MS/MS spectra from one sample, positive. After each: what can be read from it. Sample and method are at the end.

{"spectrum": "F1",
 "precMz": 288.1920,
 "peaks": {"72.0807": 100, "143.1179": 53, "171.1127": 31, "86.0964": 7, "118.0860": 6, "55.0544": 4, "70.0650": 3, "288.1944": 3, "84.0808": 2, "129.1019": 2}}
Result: [M+H]+ of C13H25N3O4; probably Ala-Val-Val, CC(N)C(=O)NC(C(=O)NC(C(=O)O)C(C)C)C(C)C or a near isomer. Class: Polypeptides. RT 194 s.
Peak assignments: 288.1944: precursor; 171.1127: C8H15N2O2+; 143.1179: C7H15N2O+; 118.0860: C5H12NO2+; 86.0964: C5H12N+; 72.0807: C4H10N+
Ranked candidates for C13H25N3O4 [M+H]+: Ala-Val-Val, CC(N)C(=O)NC(C(=O)NC(C(=O)O)C(C)C)C(C)C (0.71); other (0.29)

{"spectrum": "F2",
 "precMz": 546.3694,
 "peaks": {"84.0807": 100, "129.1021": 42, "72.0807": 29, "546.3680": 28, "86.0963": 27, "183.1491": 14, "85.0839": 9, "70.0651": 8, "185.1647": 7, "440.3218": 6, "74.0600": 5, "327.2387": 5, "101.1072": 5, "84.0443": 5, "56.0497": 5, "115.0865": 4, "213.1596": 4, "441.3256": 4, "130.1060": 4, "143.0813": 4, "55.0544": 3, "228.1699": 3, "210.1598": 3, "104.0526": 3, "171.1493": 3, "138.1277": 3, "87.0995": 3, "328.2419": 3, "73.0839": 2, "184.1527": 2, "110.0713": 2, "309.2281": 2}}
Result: Candidate ion formulas, none certain: C34H48N3O3+ (85% of fragment height). Small ions: 129.1021 C6H13N2O+, 86.0963 C5H12N+, 84.0807 C5H10N+, 74.0600 C3H8NO+, 72.0807 C4H10N+, 70.0651 C4H8N+. Commonly read as 86.0963 (leucine or isoleucine immonium), 84.0807 (lysine or pipecolate immonium), though other structures fit. RT 195 s.

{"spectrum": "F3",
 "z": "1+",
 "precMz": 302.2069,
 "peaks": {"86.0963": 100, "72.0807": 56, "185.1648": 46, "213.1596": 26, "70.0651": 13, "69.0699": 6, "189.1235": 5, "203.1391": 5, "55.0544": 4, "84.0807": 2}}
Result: [M+H]+ of C14H27N3O4; a weak lead is Ile-Val-Ala, CCC(C)C(N)C(=O)NC(C(=O)NC(C)C(=O)O)C(C)C or something close to it. Class: Polypeptides. RT 185 s.
Peak assignments: 213.1596: C11H21N2O2+ (C3H7NO2 lost); 203.1391: C9H19N2O3+ (C5H9NO lost); 189.1235: C8H17N2O3+; 185.1648: C10H21N2O+; 86.0963: C5H12N+; 72.0807: C4H10N+; 70.0651: C4H8N+; 69.0699: C5H9+; 55.0544: C4H7+
Ranked candidates for C14H27N3O4 [M+H]+: Ile-Val-Ala, CCC(C)C(N)C(=O)NC(C(=O)NC(C)C(=O)O)C(C)C (0.24); Val-Ile-Ala, CCC(C)C(NC(=O)C(N)C(C)C)C(=O)NC(C)C(=O)O (0.04); Leu-Val-Ala, CC(C)CC(N)C(=O)NC(C(=O)NC(C)C(=O)O)C(C)C (0.03); other (0.69)

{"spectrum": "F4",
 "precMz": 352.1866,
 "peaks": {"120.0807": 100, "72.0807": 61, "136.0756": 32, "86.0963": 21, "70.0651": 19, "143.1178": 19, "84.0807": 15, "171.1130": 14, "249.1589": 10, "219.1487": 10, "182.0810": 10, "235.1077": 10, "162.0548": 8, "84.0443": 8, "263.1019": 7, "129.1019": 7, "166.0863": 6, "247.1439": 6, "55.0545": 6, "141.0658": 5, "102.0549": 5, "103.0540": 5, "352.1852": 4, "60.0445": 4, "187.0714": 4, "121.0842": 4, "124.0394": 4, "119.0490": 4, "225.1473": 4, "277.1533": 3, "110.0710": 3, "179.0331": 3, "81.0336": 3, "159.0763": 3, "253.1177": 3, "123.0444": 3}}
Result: [M+H]+ of C17H25N3O5; a weak lead is Val-Ala-Tyr, CC(NC(=O)C(N)C(C)C)C(=O)NC(Cc1ccc(O)cc1)C(=O)O or something close to it. RT 191 s.
Peak assignments: 352.1852: precursor; 263.1019: C13H15N2O4+ (C4H11NO lost); 249.1589: C14H21N2O2+; 247.1439: C14H19N2O2+; 235.1077: C12H15N2O3+; 219.1487: C13H19N2O+; 187.0714: C7H11N2O4+; 182.0810: C9H12NO3+; 171.1130: C8H15N2O2+; 166.0863: C9H12NO2+; 162.0548: C9H8NO2+; 143.1178: C7H15N2O+; 141.0658: C6H9N2O2+; 136.0756: C8H10NO+; 129.1019: C6H13N2O+; 120.0807: C8H10N+; 103.0540: C8H7+; 102.0549: C4H8NO2+; 86.0963: C5H12N+; 84.0807: C5H10N+; 84.0443: C4H6NO+; 72.0807: C4H10N+; 70.0651: C4H8N+; 60.0445: C2H6NO+; 55.0545: C4H7+
Ranked candidates for C17H25N3O5 [M+H]+: Val-Ala-Tyr, CC(NC(=O)C(N)C(C)C)C(=O)NC(Cc1ccc(O)cc1)C(=O)O (0.36); Ala-Val-Tyr, CC(N)C(=O)NC(C(=O)NC(Cc1ccc(O)cc1)C(=O)O)C(C)C (0.03); other (0.61)

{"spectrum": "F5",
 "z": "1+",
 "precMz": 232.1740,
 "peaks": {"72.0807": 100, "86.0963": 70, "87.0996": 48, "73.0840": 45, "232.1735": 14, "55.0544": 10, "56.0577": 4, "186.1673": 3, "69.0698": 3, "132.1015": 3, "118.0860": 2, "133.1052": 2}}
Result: [M+H]+ of C11H22N2O3; a weak lead is ValylIsoleucine, CCC(C)C(NC(=O)C(N)C(C)C)C(=O)O or something close to it. Class: Carboxylic acids and derivatives. The selected precursor is its M+1 isotope peak. RT 195 s.

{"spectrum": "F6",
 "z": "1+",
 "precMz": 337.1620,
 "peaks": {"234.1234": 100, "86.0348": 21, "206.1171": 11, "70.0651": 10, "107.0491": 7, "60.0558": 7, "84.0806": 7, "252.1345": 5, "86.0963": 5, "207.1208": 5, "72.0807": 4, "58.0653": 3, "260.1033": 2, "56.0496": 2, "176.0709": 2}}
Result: Ion formula probably C14H21N6O4+. This ion alone may not settle the call. RT 193 s.
Peak assignments: 252.1345: C12H18N3O3+ (C2H3N3O lost); 234.1234: C12H16N3O2+; 107.0491: C7H7O+; 86.0963: C5H12N+; 84.0806: C5H10N+; 70.0651: C4H8N+

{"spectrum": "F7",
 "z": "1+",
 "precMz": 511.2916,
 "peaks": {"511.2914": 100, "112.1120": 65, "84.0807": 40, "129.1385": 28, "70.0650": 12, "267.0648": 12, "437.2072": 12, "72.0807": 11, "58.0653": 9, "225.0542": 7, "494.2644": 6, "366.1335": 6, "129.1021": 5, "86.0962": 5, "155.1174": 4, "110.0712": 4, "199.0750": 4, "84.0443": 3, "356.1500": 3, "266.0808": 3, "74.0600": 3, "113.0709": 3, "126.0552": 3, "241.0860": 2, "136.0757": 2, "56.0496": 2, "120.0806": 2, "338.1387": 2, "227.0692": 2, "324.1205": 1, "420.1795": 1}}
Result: Ion formula probably C28H39N4O5+. This ion alone may not settle the call. RT 194 s.
Peak assignments: 511.2914: precursor; 494.2644: C28H36N3O5+ (NH3 lost); 437.2072: C25H29N2O5+ (C3H10N2 lost); 366.1335: C21H20NO5+; 356.1500: C20H22NO5+; 267.0648: C16H11O4+; 266.0808: C16H12NO3+; 225.0542: C14H9O3+; 199.0750: C13H11O2+; 155.1174: C8H15N2O+; 129.1385: C7H17N2+; 129.1021: C6H13N2O+; 126.0552: C6H8NO2+; 113.0709: C5H9N2O+; 112.1120: C7H14N+; 110.0712: C5H8N3+; 86.0962: C5H12N+; 84.0807: C5H10N+; 84.0443: C4H6NO+; 74.0600: C3H8NO+; 72.0807: C4H10N+; 70.0650: C4H8N+; 58.0653: C3H8N+

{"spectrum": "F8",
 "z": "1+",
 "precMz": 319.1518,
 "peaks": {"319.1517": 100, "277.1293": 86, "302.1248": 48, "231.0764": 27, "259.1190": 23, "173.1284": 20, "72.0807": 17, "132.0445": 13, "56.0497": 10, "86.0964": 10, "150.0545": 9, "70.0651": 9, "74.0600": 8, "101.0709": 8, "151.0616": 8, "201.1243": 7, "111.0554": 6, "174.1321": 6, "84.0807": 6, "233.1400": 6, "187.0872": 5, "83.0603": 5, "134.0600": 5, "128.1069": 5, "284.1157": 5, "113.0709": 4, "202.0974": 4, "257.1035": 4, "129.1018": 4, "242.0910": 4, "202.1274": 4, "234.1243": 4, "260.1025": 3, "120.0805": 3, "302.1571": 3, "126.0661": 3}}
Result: Ion formula probably C14H19N6O3+. This scan alone may not settle the call. RT 190 s.
Peak assignments: 319.1517: precursor; 302.1248: C14H16N5O3+ (NH3 lost); 277.1293: C13H17N4O3+ (CH2N2 lost); 260.1025: C13H14N3O3+ (CH5N3 lost); 259.1190: C13H15N4O2+ (CH4N2O lost); 257.1035: C13H13N4O2+ (CH6N2O lost); 234.1243: C12H16N3O2+ (C2H3N3O lost); 233.1400: C12H17N4O+ (C2H2N2O2 lost); 231.0764: C12H11N2O3+ (C2H8N4 lost); 202.0974: C11H12N3O+; 187.0872: C11H11N2O+; 151.0616: C6H7N4O+; 150.0545: C8H8NO2+; 134.0600: C8H8NO+; 132.0445: C8H6NO+; 129.1018: C6H13N2O+; 128.1069: C7H14NO+; 113.0709: C5H9N2O+; 111.0554: C5H7N2O+; 101.0709: C4H9N2O+; 86.0964: C5H12N+; 84.0807: C5H10N+; 83.0603: C4H7N2+; 74.0600: C3H8NO+; 72.0807: C4H10N+; 70.0651: C4H8N+; 56.0497: C3H6N+

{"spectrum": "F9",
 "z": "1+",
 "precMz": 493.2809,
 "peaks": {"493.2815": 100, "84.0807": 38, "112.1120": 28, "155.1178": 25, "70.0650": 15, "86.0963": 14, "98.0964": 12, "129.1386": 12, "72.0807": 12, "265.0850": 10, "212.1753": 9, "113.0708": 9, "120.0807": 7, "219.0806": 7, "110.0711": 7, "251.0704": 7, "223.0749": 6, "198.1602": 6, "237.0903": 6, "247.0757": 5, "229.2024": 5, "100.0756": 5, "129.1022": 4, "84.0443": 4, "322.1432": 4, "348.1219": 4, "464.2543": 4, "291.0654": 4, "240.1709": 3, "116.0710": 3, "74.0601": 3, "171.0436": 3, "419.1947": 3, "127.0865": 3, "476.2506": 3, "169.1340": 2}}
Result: [M+H]+ of C28H36N4O4; a weak lead is O=C1CC2NCCCNCCCCN(CCCN1)C(=O)C1c3c(cccc32)OC1c1ccc(O)cc1 or something close to it. RT 192 s.
Peak assignments: 493.2815: precursor; 464.2543: C27H34N3O4+ (CH3N lost); 322.1432: C20H20NO3+; 291.0654: C18H11O4+; 265.0850: C17H13O3+; 251.0704: C16H11O3+; 247.0757: C17H11O2+; 240.1709: C12H22N3O2+; 237.0903: C16H13O2+; 229.2024: C11H25N4O+; 223.0749: C15H11O2+; 219.0806: C16H11O+; 212.1753: C11H22N3O+; 198.1602: C10H20N3O+; 171.0436: C11H7O2+; 169.1340: C9H17N2O+; 155.1178: C8H15N2O+; 129.1386: C7H17N2+; 129.1022: C6H13N2O+; 127.0865: C6H11N2O+; 120.0807: C8H10N+; 116.0710: C5H10NO2+; 113.0708: C5H9N2O+; 112.1120: C7H14N+; 110.0711: C5H8N3+; 100.0756: C5H10NO+; 98.0964: C6H12N+; 86.0963: C5H12N+; 84.0807: C5H10N+; 84.0443: C4H6NO+; 74.0601: C3H8NO+; 72.0807: C4H10N+; 70.0650: C4H8N+
Ranked candidates for C28H36N4O4 [M+H]+: O=C1C2c3cc(ccc3OC2c2ccc(O)cc2)C2CC(O)=NCCCN1CCCCNCCCN2 (0.30); O=C1CC2NCCCNCCCCN(CCCN1)C(=O)C1c3c(cccc32)OC1c1ccc(O)cc1 (0.18); O=C1CC2NCCCNCCCCN(CCCN1)C(=O)C=Cc1ccc(O)c(c1)Oc1ccc2cc1 (0.08); other (0.44)

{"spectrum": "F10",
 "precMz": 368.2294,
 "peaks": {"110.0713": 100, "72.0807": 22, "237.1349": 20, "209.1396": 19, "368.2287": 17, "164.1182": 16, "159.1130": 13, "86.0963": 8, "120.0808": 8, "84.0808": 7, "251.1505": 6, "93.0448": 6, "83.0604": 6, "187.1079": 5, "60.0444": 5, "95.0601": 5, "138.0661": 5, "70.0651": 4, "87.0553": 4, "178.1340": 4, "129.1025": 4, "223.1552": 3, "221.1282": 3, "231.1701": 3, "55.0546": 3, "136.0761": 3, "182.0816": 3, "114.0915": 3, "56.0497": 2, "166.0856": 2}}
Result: Likely formula C17H29N5O4 ([M+H]+, ion C17H30N5O4+). RT 185 s.
Peak assignments: 368.2287: precursor; 251.1505: C12H19N4O2+; 237.1349: C11H17N4O2+; 209.1396: C10H17N4O+; 187.1079: C8H15N2O3+; 164.1182: C9H14N3+; 159.1130: C7H15N2O2+; 138.0661: C6H8N3O+; 120.0808: C8H10N+; 110.0713: C5H8N3+; 95.0601: C5H7N2+; 93.0448: C5H5N2+; 86.0963: C5H12N+; 84.0808: C5H10N+; 83.0604: C4H7N2+; 72.0807: C4H10N+; 70.0651: C4H8N+; 60.0444: C2H6NO+
Ranked candidates for C17H29N5O4 [M+H]+: CC(C)CC(NC(=O)C(NC(=O)C(N)Cc1cnc[nH]1)C(C)C)C(=O)O (0.12); CCC(C)C(NC(=O)C(NC(=O)C(N)Cc1cnc[nH]1)C(C)C)C(=O)O (0.09); other (0.79)

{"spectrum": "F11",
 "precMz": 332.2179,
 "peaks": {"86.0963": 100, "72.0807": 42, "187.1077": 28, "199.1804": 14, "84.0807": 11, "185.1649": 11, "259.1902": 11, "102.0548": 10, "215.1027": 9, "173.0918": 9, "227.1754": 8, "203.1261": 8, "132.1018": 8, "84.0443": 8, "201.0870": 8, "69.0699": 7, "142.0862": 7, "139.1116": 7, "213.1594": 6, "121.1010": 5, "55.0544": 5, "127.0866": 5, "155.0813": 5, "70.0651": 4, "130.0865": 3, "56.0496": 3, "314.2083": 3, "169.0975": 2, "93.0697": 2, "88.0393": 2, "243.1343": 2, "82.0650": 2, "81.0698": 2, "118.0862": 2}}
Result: Likely formula C15H29N3O5 ([M+H]+, ion C15H30N3O5+). Class: Polypeptides. RT 193 s.
Peak assignments: 259.1902: C14H27O4+ (CH3N3O lost); 227.1754: C12H23N2O2+; 215.1027: C9H15N2O4+; 213.1594: C11H21N2O2+; 201.0870: C8H13N2O4+; 199.1804: C11H23N2O+; 187.1077: C8H15N2O3+; 185.1649: C10H21N2O+; 173.0918: C7H13N2O3+; 155.0813: C7H11N2O2+; 142.0862: C7H12NO2+; 139.1116: C9H15O+; 132.1018: C6H14NO2+; 127.0866: C6H11N2O+; 121.1010: C9H13+; 102.0548: C4H8NO2+; 86.0963: C5H12N+; 84.0807: C5H10N+; 84.0443: C4H6NO+; 72.0807: C4H10N+; 69.0699: C5H9+; 55.0544: C4H7+
Ranked candidates for C15H29N3O5 [M+H]+: Ile-Ile-Ser, CCC(C)C(N)C(=O)NC(C(=O)NC(CO)C(=O)O)C(C)CC (0.09); Ile-Leu-Ser, CCC(C)C(N)C(=O)NC(CC(C)C)C(=O)NC(CO)C(=O)O (0.08); Leu-Ile-Ser, CCC(C)C(NC(=O)C(N)CC(C)C)C(=O)NC(CO)C(=O)O (0.07); Leu-Leu-Ser, CC(C)CC(N)C(=O)NC(CC(C)C)C(=O)NC(CO)C(=O)O (0.05); other (0.71)

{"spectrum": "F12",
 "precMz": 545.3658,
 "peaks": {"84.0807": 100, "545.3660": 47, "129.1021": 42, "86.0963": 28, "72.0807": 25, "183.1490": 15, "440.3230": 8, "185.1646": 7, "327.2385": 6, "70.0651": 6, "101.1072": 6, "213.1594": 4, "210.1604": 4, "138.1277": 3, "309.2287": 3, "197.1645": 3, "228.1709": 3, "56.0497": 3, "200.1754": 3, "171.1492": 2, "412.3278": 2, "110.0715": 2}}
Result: Likely formula C25H48N6O7 ([M+H]+, ion C25H49N6O7+). Class: Carboxylic acids and derivatives. RT 196 s.
Peak assignments: 545.3660: precursor; 440.3230: C22H42N5O4+; 327.2385: C16H31N4O3+; 185.1646: C10H21N2O+; 183.1490: C10H19N2O+; 129.1021: C6H13N2O+; 101.1072: C5H13N2+; 86.0963: C5H12N+; 84.0807: C5H10N+; 72.0807: C4H10N+; 70.0651: C4H8N+
Ranked candidates for C25H48N6O7 [M+H]+: CCC(C)C(NC(=O)C(NC(=O)C(NC(=O)C(N)CCCCN)C(C)C)C(C)C)C(=O)NC(CO)C(=O)O (in silico) (0.09); CC(C)CC(NC(=O)C(NC(=O)C(NC(=O)C(N)CCCCN)C(C)C)C(C)C)C(=O)NC(CO)C(=O)O (in silico) (0.03); other (0.88)

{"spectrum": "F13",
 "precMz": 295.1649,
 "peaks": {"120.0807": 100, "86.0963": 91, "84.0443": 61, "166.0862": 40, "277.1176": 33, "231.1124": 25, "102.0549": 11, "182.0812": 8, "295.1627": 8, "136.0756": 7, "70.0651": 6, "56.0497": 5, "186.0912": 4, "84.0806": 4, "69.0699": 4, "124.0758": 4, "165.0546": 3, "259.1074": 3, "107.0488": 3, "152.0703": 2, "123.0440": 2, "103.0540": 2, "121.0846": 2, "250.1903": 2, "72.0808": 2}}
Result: Likely formula C15H22N2O4 ([M+H]+, ion C15H23N2O4+). Class: Carboxylic acids and derivatives. RT 188 s.
Peak assignments: 295.1627: precursor; 231.1124: C13H15N2O2+ (C2H8O2 lost); 186.0912: C12H12NO+; 182.0812: C9H12NO3+; 166.0862: C9H12NO2+; 136.0756: C8H10NO+; 120.0807: C8H10N+; 102.0549: C4H8NO2+; 86.0963: C5H12N+; 84.0806: C5H10N+; 84.0443: C4H6NO+; 70.0651: C4H8N+; 69.0699: C5H9+; 56.0497: C3H6N+
Ranked candidates for C15H22N2O4 [M+H]+: H-Leu-Tyr-OH, CC(C)CC(N)C(=O)NC(Cc1ccc(O)cc1)C(=O)O (0.19); Ile-Tyr, CCC(C)C(N)C(=O)NC(Cc1ccc(O)cc1)C(=O)O (0.06); other (0.75)

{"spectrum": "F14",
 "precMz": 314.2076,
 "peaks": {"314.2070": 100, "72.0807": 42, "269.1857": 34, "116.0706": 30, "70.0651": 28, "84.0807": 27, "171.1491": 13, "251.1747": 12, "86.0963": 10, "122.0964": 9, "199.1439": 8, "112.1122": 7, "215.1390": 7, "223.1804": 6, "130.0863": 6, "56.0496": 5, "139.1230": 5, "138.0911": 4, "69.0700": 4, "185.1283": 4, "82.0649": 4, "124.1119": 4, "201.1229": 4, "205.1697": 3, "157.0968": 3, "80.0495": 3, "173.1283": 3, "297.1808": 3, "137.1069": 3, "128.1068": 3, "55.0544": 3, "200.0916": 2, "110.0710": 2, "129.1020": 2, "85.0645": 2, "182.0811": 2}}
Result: The ion is C15H28N3O4+. Class: Carboxylic acids and derivatives. This scan alone may not settle the call. RT 193 s.
Peak assignments: 314.2070: precursor; 297.1808: C15H25N2O4+ (NH3 lost); 269.1857: C14H25N2O3+ (CH3NO lost); 251.1747: C14H23N2O2+ (CH5NO2 lost); 223.1804: C13H23N2O+ (C2H5NO3 lost); 215.1390: C10H19N2O3+ (C5H9NO lost); 205.1697: C13H21N2+; 201.1229: C9H17N2O3+; 200.0916: C9H14NO4+; 199.1439: C10H19N2O2+; 185.1283: C9H17N2O2+; 182.0811: C9H12NO3+; 173.1283: C8H17N2O2+; 171.1491: C9H19N2O+; 157.0968: C7H13N2O2+; 139.1230: C8H15N2+; 138.0911: C8H12NO+; 137.1069: C8H13N2+; 130.0863: C6H12NO2+; 129.1020: C6H13N2O+; 128.1068: C7H14NO+; 124.1119: C8H14N+; 122.0964: C8H12N+; 116.0706: C5H10NO2+; 112.1122: C7H14N+; 110.0710: C5H8N3+; 86.0963: C5H12N+; 85.0645: C5H9O+; 84.0807: C5H10N+; 82.0649: C5H8N+; 80.0495: C5H6N+; 72.0807: C4H10N+; 70.0651: C4H8N+; 69.0700: C5H9+; 56.0496: C3H6N+; 55.0544: C4H7+

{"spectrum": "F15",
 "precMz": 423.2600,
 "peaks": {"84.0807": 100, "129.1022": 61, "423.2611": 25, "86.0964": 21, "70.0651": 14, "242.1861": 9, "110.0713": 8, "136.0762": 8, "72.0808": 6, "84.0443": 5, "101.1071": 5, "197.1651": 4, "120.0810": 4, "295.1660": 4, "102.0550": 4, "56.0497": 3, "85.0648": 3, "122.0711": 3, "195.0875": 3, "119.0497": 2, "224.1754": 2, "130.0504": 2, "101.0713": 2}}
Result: Likely formula C21H34N4O5 ([M+H]+, ion C21H35N4O5+). Class: Polypeptides. RT 188 s.
Peak assignments: 423.2611: precursor; 295.1660: C15H23N2O4+; 242.1861: C12H24N3O2+; 197.1651: C11H21N2O+; 136.0762: C8H10NO+; 129.1022: C6H13N2O+; 120.0810: C8H10N+; 110.0713: C5H8N3+; 101.1071: C5H13N2+; 86.0964: C5H12N+; 84.0807: C5H10N+; 84.0443: C4H6NO+; 72.0808: C4H10N+; 70.0651: C4H8N+
Ranked candidates for C21H34N4O5 [M+H]+: Lys-Tyr-Leu, CC(C)CC(NC(=O)C(Cc1ccc(O)cc1)NC(=O)C(N)CCCCN)C(=O)O (0.30); Lys-Tyr-Ile, CCC(C)C(NC(=O)C(Cc1ccc(O)cc1)NC(=O)C(N)CCCCN)C(=O)O (0.14); other (0.56)

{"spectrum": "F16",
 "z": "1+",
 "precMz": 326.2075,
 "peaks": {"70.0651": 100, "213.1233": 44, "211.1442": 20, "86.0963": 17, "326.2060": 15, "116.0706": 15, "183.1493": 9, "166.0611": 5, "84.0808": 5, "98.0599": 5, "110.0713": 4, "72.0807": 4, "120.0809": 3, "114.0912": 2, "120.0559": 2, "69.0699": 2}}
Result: [M+H]+ of C16H27N3O4; a weak lead is Ile-Pro-Pro, CCC(C)C(N)C(=O)N1CCCC1C(=O)N1CCCC1C(=O)O or something close to it. Class: Polypeptides. RT 190 s.
Peak assignments: 326.2060: precursor; 213.1233: C10H17N2O3+; 211.1442: C11H19N2O2+; 183.1493: C10H19N2O+; 166.0611: C7H8N3O2+; 116.0706: C5H10NO2+; 110.0713: C5H8N3+; 98.0599: C5H8NO+; 86.0963: C5H12N+; 84.0808: C5H10N+; 70.0651: C4H8N+
Ranked candidates for C16H27N3O4 [M+H]+: Ile-Pro-Pro, CCC(C)C(N)C(=O)N1CCCC1C(=O)N1CCCC1C(=O)O (0.57); Leu-Pro-Pro, CC(C)CC(N)C(=O)N1CCCC1C(=O)N1CCCC1C(=O)O (0.13); other (0.30)

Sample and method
Species: Mus musculus
Acquired on: Q Exactive
Preparation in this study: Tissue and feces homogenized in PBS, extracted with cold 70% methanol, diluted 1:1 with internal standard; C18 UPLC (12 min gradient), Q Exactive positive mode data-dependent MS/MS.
Extract: 70% methanol
Material: feces
Genotype: heterozygous Baat knockout
Project: BAAT knockout mouse metabolome
